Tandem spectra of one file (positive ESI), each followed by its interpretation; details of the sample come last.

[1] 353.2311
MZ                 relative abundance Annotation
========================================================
335.221            17                 C20H31O4+
317.210            19                 C20H29O3+
207.174            59                 C14H23O+
203.107            14
201.127            14
189.164            55                 C14H21+
157.101            23                 C12H13+
147.065            25                 C6H11O4+
129.055            46                 C6H9O3+
111.044            58                 C6H7O2+
105.070            15                 C8H9+
101.060            100                C5H9O2+
99.080             36                 C6H11O+
93.070             93                 C7H9+
83.049             53                 C5H7O+
81.070             14                 C6H9+
71.086             32                 C5H11+
55.054             71                 C4H7+
Which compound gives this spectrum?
[M+H]+ of C20H32O5; a weak lead is PGI2, CCCCCC(O)C=CC1C(O)CC2OC(=CCCCC(=O)O)CC21 or something close to it. Estimated probability 0.53. RT = 5.4 min.
Structure candidates, most likely first: 30% 6-keto-PGF1a, CCCCCC(O)C=CC1C(O)CC(O)C1CC(=O)CCCCC(=O)O as [M+H-H2O]+; 19% PGI2, CCCCCC(O)C=CC1C(O)CC2OC(=CCCCC(=O)O)CC21 as [M+H]+; 51% none of these

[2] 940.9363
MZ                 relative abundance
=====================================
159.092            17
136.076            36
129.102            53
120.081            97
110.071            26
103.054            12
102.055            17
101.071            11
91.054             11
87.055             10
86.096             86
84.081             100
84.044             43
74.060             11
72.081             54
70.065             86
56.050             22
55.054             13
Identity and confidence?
By mass alone: 159.092 C10H11N2+, 136.076 C8H10NO+, 129.102 C6H13N2O+, 120.081 C8H10N+, 110.071 C5H8N3+, 103.054 C8H7+, 102.055 C4H8NO2+, 101.071 C4H9N2O+, 91.054 C7H7+, 87.055 C3H7N2O+, 86.096 C5H12N+, 84.081 C5H10N+, 84.044 C4H6NO+, 74.060 C3H8NO+, 72.081 C4H10N+, 70.065 C4H8N+, 56.050 C3H6N+, 55.054 C4H7+. Possible markers: 159.092 (tryptophan immonium), 136.076 (tyrosine immonium), 120.081 (phenylalanine immonium). RT = 5.3 min

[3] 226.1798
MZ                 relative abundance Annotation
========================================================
226.180            100                precursor
180.174            44                 C12H22N+
163.148            25                 C12H19+
161.969            17
121.101            15                 C9H13+
117.980            32
116.972            19
107.085            18                 C8H11+
97.101             17                 C7H13+
95.085             26                 C7H11+
93.070             16                 C7H9+
83.085             35                 C6H11+
81.070             30                 C6H9+
79.054             10                 C6H7+
69.070             23                 C5H9+
67.054             13                 C5H7+
57.070             14                 C4H9+
55.054             28                 C4H7+
What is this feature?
Tentative composition C13H24NO2+. Estimated probability 0.81. RT = 5.4 min.
Structure candidates for C13H25NO3 [M+H-H2O]+, most likely first: 11% 13-amino-13-oxotridecanoic acid, NC(=O)CCCCCCCCCCCC(=O)O (in silico); 89% none of these

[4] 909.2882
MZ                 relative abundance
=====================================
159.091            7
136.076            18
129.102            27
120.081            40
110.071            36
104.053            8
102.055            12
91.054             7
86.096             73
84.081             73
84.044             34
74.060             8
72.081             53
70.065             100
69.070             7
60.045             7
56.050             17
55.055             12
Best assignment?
By mass alone: 159.091 C10H11N2+, 136.076 C8H10NO+, 129.102 C6H13N2O+, 120.081 C8H10N+, 110.071 C5H8N3+, 102.055 C4H8NO2+, 91.054 C7H7+, 86.096 C5H12N+, 84.081 C5H10N+, 84.044 C4H6NO+, 74.060 C3H8NO+, 72.081 C4H10N+, 70.065 C4H8N+, 69.070 C5H9+, 60.045 C2H6NO+, 56.050 C3H6N+, 55.055 C4H7+. Possible markers: 136.076 (tyrosine immonium), 120.081 (phenylalanine immonium), 110.071 (histidine immonium). RT = 5.4 min

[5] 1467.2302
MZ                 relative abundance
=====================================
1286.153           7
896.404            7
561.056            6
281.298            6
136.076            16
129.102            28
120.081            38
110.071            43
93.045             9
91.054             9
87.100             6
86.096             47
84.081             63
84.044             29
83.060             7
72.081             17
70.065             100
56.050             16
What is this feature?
By mass alone: 136.076 C8H10NO+, 129.102 C6H13N2O+, 120.081 C8H10N+, 110.071 C5H8N3+, 93.045 C5H5N2+, 91.054 C7H7+, 86.096 C5H12N+, 84.081 C5H10N+, 84.044 C4H6NO+, 83.060 C4H7N2+, 72.081 C4H10N+, 70.065 C4H8N+, 56.050 C3H6N+. Possible markers: 136.076 (tyrosine immonium), 120.081 (phenylalanine immonium), 110.071 (histidine immonium). RT = 5.4 min

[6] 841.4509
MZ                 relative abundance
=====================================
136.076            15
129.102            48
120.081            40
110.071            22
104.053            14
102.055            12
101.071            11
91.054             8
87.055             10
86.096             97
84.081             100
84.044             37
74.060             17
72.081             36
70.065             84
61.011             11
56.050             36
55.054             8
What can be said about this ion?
By mass alone: 136.076 C8H10NO+, 129.102 C6H13N2O+, 120.081 C8H10N+, 110.071 C5H8N3+, 102.055 C4H8NO2+, 101.071 C4H9N2O+, 91.054 C7H7+, 87.055 C3H7N2O+, 86.096 C5H12N+, 84.081 C5H10N+, 84.044 C4H6NO+, 74.060 C3H8NO+, 72.081 C4H10N+, 70.065 C4H8N+, 56.050 C3H6N+, 55.054 C4H7+. Possible markers: 120.081 (phenylalanine immonium), 110.071 (histidine immonium), 86.096 (leucine or isoleucine immonium). RT = 5.4 min

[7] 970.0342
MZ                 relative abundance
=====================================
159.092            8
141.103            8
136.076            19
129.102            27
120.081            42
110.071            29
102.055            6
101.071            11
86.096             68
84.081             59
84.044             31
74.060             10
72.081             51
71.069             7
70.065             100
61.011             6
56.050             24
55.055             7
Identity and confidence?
By mass alone: 141.103 C7H13N2O+, 136.076 C8H10NO+, 120.081 C8H10N+, 110.071 C5H8N3+, 102.055 C4H8NO2+, 101.071 C4H9N2O+, 86.096 C5H12N+, 84.081 C5H10N+, 84.044 C4H6NO+, 74.060 C3H8NO+, 72.081 C4H10N+, 70.065 C4H8N+, 56.050 C3H6N+, 55.055 C4H7+. Possible markers: 136.076 (tyrosine immonium), 120.081 (phenylalanine immonium), 110.071 (histidine immonium). RT = 5.4 min

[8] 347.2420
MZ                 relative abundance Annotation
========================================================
311.221            18                 C18H31O4+
293.211            100                C18H29O3+
275.200            65                 C18H27O2+
257.189            11                 C18H25O+
133.101            11                 C10H13+
131.085            9                  C10H11+
121.101            18                 C9H13+
109.101            18                 C8H13+
107.085            12                 C8H11+
105.070            11                 C8H9+
95.085             29                 C7H11+
93.070             21                 C7H9+
83.085             11                 C6H11+
81.070             40                 C6H9+
79.054             18                 C6H7+
69.070             16                 C5H9+
67.054             26                 C5H7+
55.054             14                 C4H7+
Best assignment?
C18H35O6+; most likely C18H34O6 as [M+H]+. No structure assigned. Estimated probability 0.98. RT = 5.4 min.
Structure candidates for C18H34O6 [M+H]+, most likely first: 30% Phloionic acid, O=C(O)CCCCCCCC(O)C(O)CCCCCCCC(=O)O; 70% none of these

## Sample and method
Organism or sample type: Mus musculus
Instrument: Q Exactive
Extract: 70% methanol
Material: ileum
Project: BAAT knockout mouse metabolome
